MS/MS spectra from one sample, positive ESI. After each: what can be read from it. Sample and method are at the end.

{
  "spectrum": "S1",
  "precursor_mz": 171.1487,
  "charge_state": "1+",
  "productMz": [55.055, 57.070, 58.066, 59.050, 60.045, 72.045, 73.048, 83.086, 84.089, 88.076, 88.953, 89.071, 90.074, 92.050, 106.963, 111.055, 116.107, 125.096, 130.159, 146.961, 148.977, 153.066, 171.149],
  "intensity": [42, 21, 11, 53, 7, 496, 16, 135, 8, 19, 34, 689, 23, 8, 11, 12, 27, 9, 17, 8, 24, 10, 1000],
  "annotation": ["C4H7+", "", "", "C3H7O+", "", "C3H6NO+ (C6H13N lost)", "", "C6H11+ (C3H8N2O lost)", "", "", "", "C3H9N2O+ (C6H10 lost)", "", "", "", "", "", "", "", "", "", "", "C9H19N2O+ (precursor)"]
}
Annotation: C9H19N2O+; most likely C9H18N2O as [M+H]+. No structure assigned. Observed at 1271 s.
Chance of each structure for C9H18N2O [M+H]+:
  3-Cyclohexyl-1,1-dimethylurea, CN(C)C(=O)NC1CCCCC1, p=14%
  not listed, p=86%

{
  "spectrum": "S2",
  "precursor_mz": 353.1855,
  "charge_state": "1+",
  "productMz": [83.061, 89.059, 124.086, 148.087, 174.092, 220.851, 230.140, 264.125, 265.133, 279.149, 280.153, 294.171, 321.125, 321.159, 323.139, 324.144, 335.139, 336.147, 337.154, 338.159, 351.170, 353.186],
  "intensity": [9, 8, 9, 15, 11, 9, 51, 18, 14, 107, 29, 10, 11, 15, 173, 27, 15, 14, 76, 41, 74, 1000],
  "annotation": ["C4H7N2+", "", "", "", "C11H12NO+", "", "", "C17H16N2O+•", "C17H17N2O+ (C4H8O2 lost)", "C18H19N2O+ (C3H6O2 lost)", "", "", "", "C20H21N2O2+ (CH4O lost)", "C19H19N2O3+ (C2H6 lost)", "", "", "", "C20H21N2O3+ (CH4 lost)", "", "", "C21H25N2O3+ (precursor)"]
}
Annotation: C21H25N2O3+; most likely C21H24N2O3 as [M+H]+. No structure assigned. Observed at 1272 s.

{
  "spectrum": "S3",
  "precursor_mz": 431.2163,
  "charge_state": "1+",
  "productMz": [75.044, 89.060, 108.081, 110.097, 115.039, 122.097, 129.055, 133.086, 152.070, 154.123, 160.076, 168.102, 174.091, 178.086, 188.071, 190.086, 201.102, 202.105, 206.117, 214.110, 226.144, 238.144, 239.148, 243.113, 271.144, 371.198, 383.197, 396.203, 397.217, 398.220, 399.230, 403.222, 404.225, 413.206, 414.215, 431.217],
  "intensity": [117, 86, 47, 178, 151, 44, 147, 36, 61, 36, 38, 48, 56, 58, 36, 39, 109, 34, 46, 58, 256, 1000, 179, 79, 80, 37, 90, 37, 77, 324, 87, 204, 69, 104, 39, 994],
  "annotation": ["C3H7O2+", "", "C7H10N+", "C7H12N+", "C5H7O3+", "C8H12N+", "C6H9O3+", "", "C8H10NO2+", "", "", "C9H14NO2+", "C11H12NO+", "C10H12NO2+", "", "", "C12H13N2O+", "", "C12H16NO2+", "", "C12H20NO3+", "C13H20NO3+", "", "C14H15N2O2+", "C16H19N2O2+", "", "C22H27N2O4+ (CH4O2 lost)", "", "", "", "", "C22H31N2O5+ (CO lost)", "", "C23H29N2O5+ (H2O lost)", "", "C23H31N2O6+ (precursor)"]
}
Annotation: Tentatively CCC1CN2CCC3(OO)C(=Nc4cccc(OC)c43)C2CC1C(=COC)C(=O)OC or a related isomer (C23H30N2O6, [M+H]+). Observed at 1273 s.
Chance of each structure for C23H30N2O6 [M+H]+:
  CCC1CN2CCC3(OO)C(=Nc4cccc(OC)c43)C2CC1C(=COC)C(=O)OC, p=17%
  not listed, p=83%

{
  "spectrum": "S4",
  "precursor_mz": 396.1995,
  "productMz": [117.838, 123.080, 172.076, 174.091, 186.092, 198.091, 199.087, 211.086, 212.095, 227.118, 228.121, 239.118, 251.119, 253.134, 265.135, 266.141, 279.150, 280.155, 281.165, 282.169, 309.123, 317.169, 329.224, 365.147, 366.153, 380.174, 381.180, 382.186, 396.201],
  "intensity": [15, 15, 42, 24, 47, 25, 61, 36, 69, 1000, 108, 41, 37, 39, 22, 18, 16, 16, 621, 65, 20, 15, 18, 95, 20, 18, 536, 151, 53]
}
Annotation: The ion is C23H27N2O4+. What was isolated is the M+1 isotope of that ion. Observed at 1273 s.

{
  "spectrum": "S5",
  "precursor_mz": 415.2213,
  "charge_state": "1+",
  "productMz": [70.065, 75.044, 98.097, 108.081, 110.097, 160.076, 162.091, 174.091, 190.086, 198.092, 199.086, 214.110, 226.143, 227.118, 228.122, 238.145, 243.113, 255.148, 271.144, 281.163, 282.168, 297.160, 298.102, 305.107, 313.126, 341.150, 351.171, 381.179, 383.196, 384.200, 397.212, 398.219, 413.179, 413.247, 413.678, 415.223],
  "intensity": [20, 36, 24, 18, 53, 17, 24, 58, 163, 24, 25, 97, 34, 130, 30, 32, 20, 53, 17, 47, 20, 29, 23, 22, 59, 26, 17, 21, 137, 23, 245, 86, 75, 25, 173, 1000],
  "annotation": ["C4H8N+", "C3H7O2+", "C6H12N+", "C7H10N+", "C7H12N+", "C10H10NO+", "C10H12NO+", "C11H12NO+", "C11H12NO2+", "C13H12NO+", "C12H11N2O+", "C13H14N2O+•", "C12H20NO3+", "C14H15N2O+", "", "C13H20NO3+", "C14H15N2O2+", "C16H19N2O+", "C16H19N2O2+", "C18H21N2O+", "", "C18H21N2O2+", "", "", "", "C19H21N2O4+ (C4H10O lost)", "C21H23N2O3+ (C2H8O2 lost)", "C22H25N2O4+ (CH6O lost)", "C22H27N2O4+ (CH4O lost)", "", "C23H29N2O4+ (H2O lost)", "C23H30N2O4+•", "", "", "", "C23H31N2O5+ (precursor)"]
}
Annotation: Tentatively 7-Hydroxymitragynine, CCC1CN2CCC3(O)C(=Nc4cccc(OC)c43)C2CC1C(=COC)C(=O)OC or a related isomer (C23H30N2O5, [M+H]+). Observed at 1273 s.

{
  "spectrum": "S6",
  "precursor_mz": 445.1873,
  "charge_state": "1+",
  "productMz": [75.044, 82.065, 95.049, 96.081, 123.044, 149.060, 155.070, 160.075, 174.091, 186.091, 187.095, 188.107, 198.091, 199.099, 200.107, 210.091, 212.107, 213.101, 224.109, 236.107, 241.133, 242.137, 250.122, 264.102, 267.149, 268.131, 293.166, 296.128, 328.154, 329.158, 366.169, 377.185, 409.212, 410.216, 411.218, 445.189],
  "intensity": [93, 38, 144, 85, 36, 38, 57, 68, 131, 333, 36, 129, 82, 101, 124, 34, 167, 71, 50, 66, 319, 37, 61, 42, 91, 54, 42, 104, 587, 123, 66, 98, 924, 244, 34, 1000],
  "annotation": ["C3H7O2+", "C5H8N+", "C6H7O+", "C6H10N+", "", "C9H9O2+", "C8H11O3+", "C10H10NO+", "C11H12NO+", "C12H12NO+", "", "C12H14NO+", "C13H12NO+", "C10H16ClN2+", "C13H14NO+", "", "C14H14NO+", "", "", "C16H14NO+", "C15H17N2O+", "", "C17H16NO+", "C17H14NO2+", "C17H19N2O+", "C11H23ClNO4+", "", "C18H18NO3+", "C19H22NO4+", "", "C22H24NO4+ (C2H6ClN lost)", "C23H25N2O3+ (CH5ClO lost)", "C24H29N2O4+ (HCl lost)", "", "", "C24H30ClN2O4+ (precursor)"]
}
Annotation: C24H30ClN2O4+; most likely C24H29ClN2O4 as [M+H]+. No structure assigned. Observed at 1273 s.

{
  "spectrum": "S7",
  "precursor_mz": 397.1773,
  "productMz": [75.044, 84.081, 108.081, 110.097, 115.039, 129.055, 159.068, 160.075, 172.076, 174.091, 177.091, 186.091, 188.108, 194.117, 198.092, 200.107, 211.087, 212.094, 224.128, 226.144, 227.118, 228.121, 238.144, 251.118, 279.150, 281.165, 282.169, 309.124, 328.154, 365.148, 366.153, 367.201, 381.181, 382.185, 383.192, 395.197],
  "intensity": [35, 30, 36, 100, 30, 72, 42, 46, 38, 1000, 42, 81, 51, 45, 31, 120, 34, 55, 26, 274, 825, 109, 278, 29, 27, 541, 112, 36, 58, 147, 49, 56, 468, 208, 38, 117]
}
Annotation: Candidate ion formulas, none certain: C22H25N2O5+, score 0.10. By mass alone: 110.097 C7H12N+. Observed at 1274 s.

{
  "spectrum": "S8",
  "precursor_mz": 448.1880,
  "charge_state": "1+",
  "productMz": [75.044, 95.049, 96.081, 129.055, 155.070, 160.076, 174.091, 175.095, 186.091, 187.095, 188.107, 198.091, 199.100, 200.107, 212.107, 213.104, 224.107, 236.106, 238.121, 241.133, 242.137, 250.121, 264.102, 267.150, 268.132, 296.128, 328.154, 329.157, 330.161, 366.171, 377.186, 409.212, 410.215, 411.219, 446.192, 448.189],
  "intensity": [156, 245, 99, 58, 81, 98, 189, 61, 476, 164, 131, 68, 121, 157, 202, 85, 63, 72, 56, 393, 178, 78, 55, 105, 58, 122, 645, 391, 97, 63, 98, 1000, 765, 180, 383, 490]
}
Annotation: By mass alone: 96.081 C6H10N+, 75.044 C3H7O2+. Observed at 1275 s.

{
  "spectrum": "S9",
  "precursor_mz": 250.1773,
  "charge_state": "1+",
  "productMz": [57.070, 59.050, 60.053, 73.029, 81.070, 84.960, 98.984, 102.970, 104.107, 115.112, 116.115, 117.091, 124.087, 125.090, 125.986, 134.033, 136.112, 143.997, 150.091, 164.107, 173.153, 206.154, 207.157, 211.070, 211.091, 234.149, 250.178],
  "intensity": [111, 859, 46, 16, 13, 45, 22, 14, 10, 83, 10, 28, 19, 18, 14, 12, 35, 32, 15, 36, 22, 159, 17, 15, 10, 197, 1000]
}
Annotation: By mass alone: 59.050 C3H7O+, 57.070 C4H9+. Observed at 1275 s.

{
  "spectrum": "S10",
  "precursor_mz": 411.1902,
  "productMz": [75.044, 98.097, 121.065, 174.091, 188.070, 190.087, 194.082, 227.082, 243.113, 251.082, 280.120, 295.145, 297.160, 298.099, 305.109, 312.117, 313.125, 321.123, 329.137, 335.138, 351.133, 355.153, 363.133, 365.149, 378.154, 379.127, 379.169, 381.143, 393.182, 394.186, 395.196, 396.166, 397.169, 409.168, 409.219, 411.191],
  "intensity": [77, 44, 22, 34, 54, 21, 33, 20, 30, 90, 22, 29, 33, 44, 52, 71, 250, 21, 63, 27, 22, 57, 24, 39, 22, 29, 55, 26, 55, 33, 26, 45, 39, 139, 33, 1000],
  "annotation": ["C3H7O2+", "C6H12N+", "C8H9O+", "C11H12NO+", "C11H10NO2+", "C11H12NO2+", "C10H12NO3+", "C13H11N2O2+", "C14H15N2O2+", "C15H11N2O2+", "C14H18NO5+", "C18H19N2O2+", "C18H21N2O2+", "C21H14O2+•", "", "", "", "C19H17N2O3+ (C4H10O2 lost)", "C19H21O5+ (C4H6N2 lost)", "C20H19N2O3+ (C3H8O2 lost)", "C20H19N2O4+ (C3H8O lost)", "C21H23O5+ (C2H4N2 lost)", "C21H19N2O4+ (C2H8O lost)", "C21H21N2O4+ (C2H6O lost)", "", "", "", "C21H21N2O5+ (C2H6 lost)", "C23H25N2O4+ (H2O lost)", "", "", "C22H24N2O5+•", "", "", "", "C23H27N2O5+ (precursor)"]
}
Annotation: Best ion formula, uncertain: C23H27N2O5+. This ion alone may not settle the call. Observed at 1276 s.

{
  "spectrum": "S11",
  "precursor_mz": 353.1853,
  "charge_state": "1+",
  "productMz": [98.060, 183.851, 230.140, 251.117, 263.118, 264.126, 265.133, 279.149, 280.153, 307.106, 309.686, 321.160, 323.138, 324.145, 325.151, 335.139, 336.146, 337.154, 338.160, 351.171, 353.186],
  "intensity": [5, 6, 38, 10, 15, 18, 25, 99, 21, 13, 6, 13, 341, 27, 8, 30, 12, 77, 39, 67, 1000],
  "annotation": ["", "", "", "", "C17H15N2O+ (C4H10O2 lost)", "", "C17H17N2O+ (C4H8O2 lost)", "C18H19N2O+ (C3H6O2 lost)", "", "", "", "", "C19H19N2O3+ (C2H6 lost)", "", "", "", "", "C20H21N2O3+ (CH4 lost)", "", "", "C21H25N2O3+ (precursor)"]
}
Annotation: C21H25N2O3+; most likely C21H24N2O3 as [M+H]+. No structure assigned. Observed at 1276 s.

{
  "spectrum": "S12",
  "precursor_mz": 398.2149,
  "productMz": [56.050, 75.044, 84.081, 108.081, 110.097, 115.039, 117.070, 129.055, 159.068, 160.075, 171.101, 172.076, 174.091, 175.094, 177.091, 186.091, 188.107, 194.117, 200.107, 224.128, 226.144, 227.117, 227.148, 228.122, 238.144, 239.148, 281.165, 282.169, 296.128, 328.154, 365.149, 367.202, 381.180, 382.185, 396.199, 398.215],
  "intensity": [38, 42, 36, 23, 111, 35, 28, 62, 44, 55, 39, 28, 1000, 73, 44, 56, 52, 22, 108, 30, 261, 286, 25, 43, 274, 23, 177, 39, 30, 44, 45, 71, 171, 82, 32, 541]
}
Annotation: C23H29N2O4+; most likely C23H28N2O4 as [M+H]+. No structure assigned. What was isolated is the M+1 isotope of that ion. Observed at 1277 s.

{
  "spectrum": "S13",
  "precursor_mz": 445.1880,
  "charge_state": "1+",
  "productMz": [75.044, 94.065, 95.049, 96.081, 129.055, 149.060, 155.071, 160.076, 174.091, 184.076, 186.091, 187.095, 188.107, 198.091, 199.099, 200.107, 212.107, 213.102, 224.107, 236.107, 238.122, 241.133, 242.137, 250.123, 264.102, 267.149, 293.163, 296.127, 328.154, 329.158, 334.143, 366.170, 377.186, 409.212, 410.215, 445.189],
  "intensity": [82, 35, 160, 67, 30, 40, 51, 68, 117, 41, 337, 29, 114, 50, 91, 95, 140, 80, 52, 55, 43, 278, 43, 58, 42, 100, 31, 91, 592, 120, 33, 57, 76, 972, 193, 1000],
  "annotation": ["C3H7O2+", "", "C6H7O+", "C6H10N+", "", "C9H9O2+", "C8H11O3+", "C10H10NO+", "C11H12NO+", "C12H10NO+", "C12H12NO+", "", "C12H14NO+", "C13H12NO+", "C10H16ClN2+", "C13H14NO+", "C14H14NO+", "C13H13N2O+", "C15H14NO+", "C16H14NO+", "C16H16NO+", "C15H17N2O+", "", "C17H16NO+", "C17H14NO2+", "C17H19N2O+", "", "C18H18NO3+", "C19H22NO4+", "", "", "C22H24NO4+ (C2H6ClN lost)", "", "C24H29N2O4+ (HCl lost)", "", "C24H30ClN2O4+ (precursor)"]
}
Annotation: C24H30ClN2O4+; most likely C24H29ClN2O4 as [M+H]+. No structure assigned. Observed at 1277 s.

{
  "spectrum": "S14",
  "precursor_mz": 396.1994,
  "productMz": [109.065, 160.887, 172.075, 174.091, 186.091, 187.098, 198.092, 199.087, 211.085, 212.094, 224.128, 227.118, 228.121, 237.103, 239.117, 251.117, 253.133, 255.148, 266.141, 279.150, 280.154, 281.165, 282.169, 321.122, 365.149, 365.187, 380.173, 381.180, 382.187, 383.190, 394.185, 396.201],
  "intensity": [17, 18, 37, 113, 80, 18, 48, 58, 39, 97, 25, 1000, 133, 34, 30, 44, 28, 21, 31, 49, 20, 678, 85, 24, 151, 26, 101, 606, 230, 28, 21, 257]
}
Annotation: C23H27N2O4+; most likely C23H26N2O4 as [M+H]+. No structure assigned. What was isolated is the M+1 isotope of that ion. Observed at 1278 s.

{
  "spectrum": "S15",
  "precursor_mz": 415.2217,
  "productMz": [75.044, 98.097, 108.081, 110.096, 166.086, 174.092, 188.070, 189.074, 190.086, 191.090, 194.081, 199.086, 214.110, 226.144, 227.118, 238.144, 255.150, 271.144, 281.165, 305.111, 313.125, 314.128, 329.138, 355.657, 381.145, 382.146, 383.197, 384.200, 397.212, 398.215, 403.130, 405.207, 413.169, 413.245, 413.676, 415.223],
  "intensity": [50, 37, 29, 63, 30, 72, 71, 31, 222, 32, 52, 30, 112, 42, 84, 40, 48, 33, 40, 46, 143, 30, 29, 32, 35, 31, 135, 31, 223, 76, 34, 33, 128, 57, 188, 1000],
  "annotation": ["C3H7O2+", "C6H12N+", "C7H10N+", "C7H12N+", "C9H12NO2+", "C11H12NO+", "C11H10NO2+", "", "C11H12NO2+", "", "C10H12NO3+", "C12H11N2O+", "C13H14N2O+•", "C12H20NO3+", "C14H15N2O+", "C13H20NO3+", "C16H19N2O+", "C16H19N2O2+", "C18H21N2O+", "", "", "", "C19H21O5+ (C4H10N2 lost)", "", "", "", "C22H27N2O4+ (CH4O lost)", "", "C23H29N2O4+ (H2O lost)", "", "", "", "", "", "", "C23H31N2O5+ (precursor)"]
}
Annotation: Tentatively 7-Hydroxymitragynine, CCC1CN2CCC3(O)C(=Nc4cccc(OC)c43)C2CC1C(=COC)C(=O)OC or a related isomer (C23H30N2O5, [M+H]+). Observed at 1278 s.

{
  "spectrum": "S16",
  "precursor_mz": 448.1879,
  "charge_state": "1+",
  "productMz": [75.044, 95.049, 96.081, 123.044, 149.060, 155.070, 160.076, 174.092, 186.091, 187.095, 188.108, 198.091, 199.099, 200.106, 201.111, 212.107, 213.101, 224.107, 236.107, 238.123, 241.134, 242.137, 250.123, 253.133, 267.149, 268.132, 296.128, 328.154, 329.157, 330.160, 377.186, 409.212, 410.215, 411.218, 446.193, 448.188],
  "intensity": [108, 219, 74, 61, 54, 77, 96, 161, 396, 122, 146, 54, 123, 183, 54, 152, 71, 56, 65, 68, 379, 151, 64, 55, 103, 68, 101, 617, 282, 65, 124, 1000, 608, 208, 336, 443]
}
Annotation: By mass alone: 96.081 C6H10N+, 75.044 C3H7O2+. Observed at 1279 s.

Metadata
Sample origin: Mitragyna speciosa
Instrument: Q Exactive Plus
Run details: strain: red vein; method: positive mode, Q Exactive Plus; material: leaf
Title: Mitragyna speciosa alkaloid fraction from MeOH crude extract
Keywords: Natural Product
MassIVE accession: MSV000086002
